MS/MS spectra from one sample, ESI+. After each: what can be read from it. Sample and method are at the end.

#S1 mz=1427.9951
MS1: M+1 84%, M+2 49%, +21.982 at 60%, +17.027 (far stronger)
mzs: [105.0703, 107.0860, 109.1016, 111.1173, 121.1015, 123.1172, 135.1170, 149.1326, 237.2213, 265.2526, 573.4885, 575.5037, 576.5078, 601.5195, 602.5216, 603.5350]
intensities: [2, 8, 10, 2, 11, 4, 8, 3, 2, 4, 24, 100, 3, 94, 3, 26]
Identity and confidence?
Composition C79H145O17P2+; not identified further. Much of the strong signal is not assigned to this ion. RT 9.7 min. CE 40.

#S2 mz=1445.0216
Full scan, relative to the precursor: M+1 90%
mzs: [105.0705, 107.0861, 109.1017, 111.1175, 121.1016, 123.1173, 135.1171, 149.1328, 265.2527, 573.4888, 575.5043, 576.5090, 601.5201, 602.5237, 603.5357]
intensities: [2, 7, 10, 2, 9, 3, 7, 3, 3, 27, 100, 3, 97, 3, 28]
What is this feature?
Composition C79H148NO17P2+; not identified further. Much of the strong signal is not assigned to this ion. RT 9.7 min. CE 40.

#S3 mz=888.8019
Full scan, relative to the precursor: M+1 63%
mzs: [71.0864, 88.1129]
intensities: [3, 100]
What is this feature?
Tentative composition C56H106NO6+. RT 9.7 min. CE 40.

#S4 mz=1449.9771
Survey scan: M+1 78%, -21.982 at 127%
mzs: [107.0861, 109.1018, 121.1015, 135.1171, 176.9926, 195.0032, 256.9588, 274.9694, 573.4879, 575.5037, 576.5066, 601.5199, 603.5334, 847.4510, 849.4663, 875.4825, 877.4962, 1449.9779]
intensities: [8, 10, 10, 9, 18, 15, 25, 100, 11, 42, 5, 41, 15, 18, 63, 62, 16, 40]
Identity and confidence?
Tentative composition C79H144NaO17P2+. Much of the strong signal is not assigned to this ion. RT 9.7 min. CE 40.

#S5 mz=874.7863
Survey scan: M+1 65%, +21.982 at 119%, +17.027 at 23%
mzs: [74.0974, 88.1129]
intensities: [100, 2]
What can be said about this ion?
Tentative composition C55H104NO6+. RT 9.7 min. CE 40.

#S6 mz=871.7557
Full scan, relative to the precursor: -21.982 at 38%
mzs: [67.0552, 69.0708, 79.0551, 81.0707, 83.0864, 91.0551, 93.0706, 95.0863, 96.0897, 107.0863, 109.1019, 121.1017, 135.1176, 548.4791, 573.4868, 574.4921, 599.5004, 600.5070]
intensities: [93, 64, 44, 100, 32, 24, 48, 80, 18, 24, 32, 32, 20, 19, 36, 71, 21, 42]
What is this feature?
Tentative composition C55H100NO6+. RT 9.8 min. CE 40.

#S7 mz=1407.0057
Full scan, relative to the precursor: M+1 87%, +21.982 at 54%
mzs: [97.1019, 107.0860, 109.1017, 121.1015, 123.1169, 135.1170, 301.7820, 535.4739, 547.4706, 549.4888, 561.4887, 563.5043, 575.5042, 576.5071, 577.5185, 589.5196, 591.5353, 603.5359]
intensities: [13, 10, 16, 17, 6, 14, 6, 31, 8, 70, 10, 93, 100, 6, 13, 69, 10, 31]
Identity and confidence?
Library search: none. No formula scored well. Fragments with one fitting formula: 121.1015 C9H13+, 109.1017 C8H13+, 107.0860 C8H11+, 97.1019 C7H13+. RT 9.8 min. CE 40.

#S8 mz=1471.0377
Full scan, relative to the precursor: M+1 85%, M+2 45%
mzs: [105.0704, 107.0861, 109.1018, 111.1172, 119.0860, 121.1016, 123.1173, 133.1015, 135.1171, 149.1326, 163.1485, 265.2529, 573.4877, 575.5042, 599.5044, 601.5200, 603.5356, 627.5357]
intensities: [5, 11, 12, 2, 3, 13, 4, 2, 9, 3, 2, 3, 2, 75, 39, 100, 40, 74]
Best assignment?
Tentative composition C81H150NO17P2+. Much of the strong signal is not assigned to this ion. RT 9.8 min. CE 40.

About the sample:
Organism or sample type: Homo sapiens
Acquired on: Thermo Q Exactive HF hybrid Orbitrap
Treatment: mock infection (DMEM only)
Strain: A549
Time: 4 days
Material: A549 cells
Dataset: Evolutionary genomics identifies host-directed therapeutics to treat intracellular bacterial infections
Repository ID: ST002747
